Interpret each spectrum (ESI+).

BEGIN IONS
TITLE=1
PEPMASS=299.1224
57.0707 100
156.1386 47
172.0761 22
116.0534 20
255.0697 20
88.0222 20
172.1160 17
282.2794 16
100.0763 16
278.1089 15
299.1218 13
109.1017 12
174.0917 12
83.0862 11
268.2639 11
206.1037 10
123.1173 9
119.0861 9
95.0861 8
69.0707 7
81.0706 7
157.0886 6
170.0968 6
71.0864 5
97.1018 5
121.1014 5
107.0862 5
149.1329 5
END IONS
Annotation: By mass alone: 119.0861 C9H11+, 109.1017 C8H13+, 100.0763 C5H10NO+, 83.0862 C6H11+, 57.0707 C4H9+. No confident formula. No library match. Retention 1691 s.

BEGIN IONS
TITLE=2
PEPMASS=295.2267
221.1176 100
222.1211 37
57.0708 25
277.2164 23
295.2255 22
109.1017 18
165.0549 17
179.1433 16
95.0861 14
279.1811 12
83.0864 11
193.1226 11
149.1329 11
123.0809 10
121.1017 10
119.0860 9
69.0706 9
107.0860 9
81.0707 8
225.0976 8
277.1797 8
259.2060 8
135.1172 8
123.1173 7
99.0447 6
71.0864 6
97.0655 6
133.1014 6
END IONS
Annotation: Mass differences fit H2O to 277.2164. Main product ions: 179.1433 C12H19O+, 109.1017 C8H13+, 57.0708 C4H9+. The ion is C18H31O3+. Much of the strong signal is not assigned to this ion. Retention 1692 s.

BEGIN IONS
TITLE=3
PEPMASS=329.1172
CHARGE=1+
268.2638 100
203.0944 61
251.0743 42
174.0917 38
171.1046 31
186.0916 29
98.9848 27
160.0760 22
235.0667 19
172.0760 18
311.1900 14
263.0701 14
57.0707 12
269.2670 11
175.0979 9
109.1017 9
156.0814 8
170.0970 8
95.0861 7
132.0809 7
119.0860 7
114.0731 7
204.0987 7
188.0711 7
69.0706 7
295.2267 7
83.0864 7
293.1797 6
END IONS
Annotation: By mass alone: 156.0814 C11H10N+, 132.0809 C9H10N+, 109.1017 C8H13+, 95.0861 C7H11+, 57.0707 C4H9+. No confident formula. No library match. Retention 1692 s.

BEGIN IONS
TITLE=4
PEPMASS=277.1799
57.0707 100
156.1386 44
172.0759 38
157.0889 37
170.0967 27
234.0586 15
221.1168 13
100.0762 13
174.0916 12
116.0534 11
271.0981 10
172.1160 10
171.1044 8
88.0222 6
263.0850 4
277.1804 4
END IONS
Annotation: The ion is C17H25O3+. A better scan would help confirm this. Much of the strong signal is not assigned to this ion. Retention 1692 s.

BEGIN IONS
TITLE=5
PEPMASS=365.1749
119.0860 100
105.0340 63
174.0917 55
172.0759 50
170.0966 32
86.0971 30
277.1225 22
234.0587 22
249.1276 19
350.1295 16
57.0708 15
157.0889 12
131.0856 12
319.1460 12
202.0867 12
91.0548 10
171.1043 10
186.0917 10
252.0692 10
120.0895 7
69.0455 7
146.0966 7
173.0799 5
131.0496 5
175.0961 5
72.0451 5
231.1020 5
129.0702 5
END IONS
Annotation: By mass alone: 131.0856 C10H11+, 119.0860 C9H11+, 91.0548 C7H7+, 86.0971 C5H12N+, 57.0708 C4H9+. Ranked ion formulas (unconfirmed): C15H29N2O6S+ 0.45. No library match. Retention 1692 s.

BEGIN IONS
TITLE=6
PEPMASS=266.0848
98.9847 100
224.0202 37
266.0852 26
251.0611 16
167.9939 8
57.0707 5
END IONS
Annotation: Tentative composition C13H16NO3S+. This spectrum alone may not be enough to confirm it. Much of the strong signal is not assigned to this ion. Retention 1692 s.

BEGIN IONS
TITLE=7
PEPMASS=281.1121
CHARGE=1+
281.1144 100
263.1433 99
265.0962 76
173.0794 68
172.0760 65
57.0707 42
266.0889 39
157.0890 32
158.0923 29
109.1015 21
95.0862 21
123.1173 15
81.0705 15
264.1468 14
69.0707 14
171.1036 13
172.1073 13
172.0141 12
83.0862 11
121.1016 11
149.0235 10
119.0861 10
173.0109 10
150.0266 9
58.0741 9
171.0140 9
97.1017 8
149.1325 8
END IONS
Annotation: By mass alone: 123.1173 C9H15+, 109.1015 C8H13+, 95.0862 C7H11+, 81.0705 C6H9+, 57.0707 C4H9+. No confident formula. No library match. Retention 1693 s.

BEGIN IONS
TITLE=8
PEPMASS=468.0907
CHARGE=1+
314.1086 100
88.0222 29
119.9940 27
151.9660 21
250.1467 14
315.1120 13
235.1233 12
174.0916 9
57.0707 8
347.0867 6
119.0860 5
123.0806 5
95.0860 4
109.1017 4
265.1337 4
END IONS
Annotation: By mass alone: 119.0860 C9H11+, 57.0707 C4H9+. Ranked ion formulas (unconfirmed): C19H22N3O7S2+ 0.35. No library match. Retention 1693 s.

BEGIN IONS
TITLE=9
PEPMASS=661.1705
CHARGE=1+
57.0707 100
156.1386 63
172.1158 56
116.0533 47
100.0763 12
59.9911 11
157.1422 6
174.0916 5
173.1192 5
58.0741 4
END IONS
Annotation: By mass alone: 100.0763 C5H10NO+, 57.0707 C4H9+. No confident formula. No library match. Retention 1694 s.

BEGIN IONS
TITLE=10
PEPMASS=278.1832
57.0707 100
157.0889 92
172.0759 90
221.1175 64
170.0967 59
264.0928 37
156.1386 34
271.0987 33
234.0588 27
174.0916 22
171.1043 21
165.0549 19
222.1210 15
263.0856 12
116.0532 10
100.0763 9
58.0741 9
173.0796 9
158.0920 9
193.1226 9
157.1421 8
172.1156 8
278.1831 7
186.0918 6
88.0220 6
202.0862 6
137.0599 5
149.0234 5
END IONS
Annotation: Tentative composition C17H25O3+. What was isolated is the M+1 isotope of that ion. Retention 1694 s.

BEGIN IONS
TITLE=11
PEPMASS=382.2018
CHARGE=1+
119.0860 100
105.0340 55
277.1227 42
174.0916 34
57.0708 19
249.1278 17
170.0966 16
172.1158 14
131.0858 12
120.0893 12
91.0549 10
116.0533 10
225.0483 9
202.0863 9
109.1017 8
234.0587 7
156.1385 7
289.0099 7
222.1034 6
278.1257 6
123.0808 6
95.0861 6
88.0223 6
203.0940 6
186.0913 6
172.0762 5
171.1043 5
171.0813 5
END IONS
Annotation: Main product ions: 119.0860 C9H11+, 105.0340 C7H5O+. Tentative composition C23H28NO4+. Retention 1694 s.

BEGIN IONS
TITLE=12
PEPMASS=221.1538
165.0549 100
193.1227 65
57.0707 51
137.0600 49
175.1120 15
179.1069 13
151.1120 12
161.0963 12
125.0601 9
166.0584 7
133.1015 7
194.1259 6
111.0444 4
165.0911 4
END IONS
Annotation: Mass differences fit C2H4 to 193.1227, C3H6 to 179.1069, C2H6O to 175.1120. Assigned ions: 193.1227 C12H17O2+, 175.1120 C12H15O+, 137.0600 C8H9O2+, 57.0707 C4H9+. The ion is C14H21O2+. Retention 1694 s.

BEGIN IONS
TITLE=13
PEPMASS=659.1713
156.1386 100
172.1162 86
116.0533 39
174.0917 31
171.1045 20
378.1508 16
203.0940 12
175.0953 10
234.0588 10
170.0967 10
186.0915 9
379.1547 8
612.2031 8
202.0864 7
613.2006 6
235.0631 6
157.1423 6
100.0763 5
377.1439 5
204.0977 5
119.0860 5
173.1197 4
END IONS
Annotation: By mass alone: 100.0763 C5H10NO+. No confident formula. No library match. Retention 1694 s.

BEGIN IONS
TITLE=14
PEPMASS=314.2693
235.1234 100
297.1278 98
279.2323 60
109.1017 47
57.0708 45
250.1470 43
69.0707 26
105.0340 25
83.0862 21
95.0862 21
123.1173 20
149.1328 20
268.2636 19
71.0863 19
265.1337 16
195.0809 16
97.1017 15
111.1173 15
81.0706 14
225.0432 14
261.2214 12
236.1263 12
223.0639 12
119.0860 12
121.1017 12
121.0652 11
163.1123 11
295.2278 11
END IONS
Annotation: Mass differences fit H2O + NH3 to 279.2323, CH2O2 to 268.2636. Fragments: 279.2323 C18H31O2+, 109.1017 C8H13+, 105.0340 C7H5O+, 83.0862 C6H11+, 69.0707 C5H9+, 57.0708 C4H9+. The ion is C18H36NO3+. Retention 1694 s.

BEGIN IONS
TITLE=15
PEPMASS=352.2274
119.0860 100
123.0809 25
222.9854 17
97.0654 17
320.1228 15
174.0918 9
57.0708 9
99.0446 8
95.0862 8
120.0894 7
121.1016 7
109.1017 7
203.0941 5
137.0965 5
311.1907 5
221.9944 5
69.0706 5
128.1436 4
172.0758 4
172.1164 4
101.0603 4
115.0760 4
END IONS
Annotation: Tentative composition C23H30NO2+. Retention 1695 s.

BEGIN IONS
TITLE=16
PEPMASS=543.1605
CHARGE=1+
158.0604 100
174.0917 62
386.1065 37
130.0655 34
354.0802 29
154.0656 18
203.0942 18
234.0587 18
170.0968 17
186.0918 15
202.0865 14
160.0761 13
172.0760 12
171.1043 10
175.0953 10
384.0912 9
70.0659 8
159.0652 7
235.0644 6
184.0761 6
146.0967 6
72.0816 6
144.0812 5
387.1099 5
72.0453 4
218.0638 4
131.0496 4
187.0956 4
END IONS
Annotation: By mass alone: 146.0967 C10H12N+, 144.0812 C10H10N+, 130.0655 C9H8N+, 72.0816 C4H10N+, 70.0659 C4H8N+. Commonly read as 130.0655 (indole methylene), though other structures fit. No confident formula. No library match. Retention 1695 s.

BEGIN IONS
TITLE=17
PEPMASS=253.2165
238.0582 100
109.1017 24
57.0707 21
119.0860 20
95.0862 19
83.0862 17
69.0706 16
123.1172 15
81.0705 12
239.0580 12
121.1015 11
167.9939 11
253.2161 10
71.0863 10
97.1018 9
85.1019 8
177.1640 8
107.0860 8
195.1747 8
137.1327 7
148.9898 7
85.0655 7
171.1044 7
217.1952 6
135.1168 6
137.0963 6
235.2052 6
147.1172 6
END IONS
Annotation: Fragment formulas: 119.0860 C9H11+, 109.1017 C8H13+, 57.0707 C4H9+. The ion is C16H29O2+. Retention 1695 s.

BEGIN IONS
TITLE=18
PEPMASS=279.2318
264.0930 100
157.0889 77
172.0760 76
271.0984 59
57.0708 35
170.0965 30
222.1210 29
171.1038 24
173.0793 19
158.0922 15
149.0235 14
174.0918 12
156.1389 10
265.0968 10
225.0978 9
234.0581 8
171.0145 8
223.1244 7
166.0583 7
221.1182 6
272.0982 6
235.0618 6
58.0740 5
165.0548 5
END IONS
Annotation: By mass alone: 57.0708 C4H9+. No confident formula. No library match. Retention 1695 s.

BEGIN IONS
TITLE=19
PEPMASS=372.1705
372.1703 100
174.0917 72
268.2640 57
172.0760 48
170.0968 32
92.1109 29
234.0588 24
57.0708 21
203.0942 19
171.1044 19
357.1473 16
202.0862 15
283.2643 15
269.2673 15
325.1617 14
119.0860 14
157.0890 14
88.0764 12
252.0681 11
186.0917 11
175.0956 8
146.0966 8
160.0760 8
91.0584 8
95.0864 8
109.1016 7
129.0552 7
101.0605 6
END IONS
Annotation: By mass alone: 146.0966 C10H12N+, 119.0860 C9H11+, 95.0864 C7H11+, 88.0764 C4H10NO+, 57.0708 C4H9+. No confident formula. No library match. Retention 1696 s.

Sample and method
Source given for the study: environmental samples
Study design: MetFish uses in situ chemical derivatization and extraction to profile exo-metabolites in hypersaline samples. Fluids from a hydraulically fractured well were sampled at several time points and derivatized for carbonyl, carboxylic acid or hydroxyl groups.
Sample: material: fracking fluid; method: amino acid targeted analysis
Project: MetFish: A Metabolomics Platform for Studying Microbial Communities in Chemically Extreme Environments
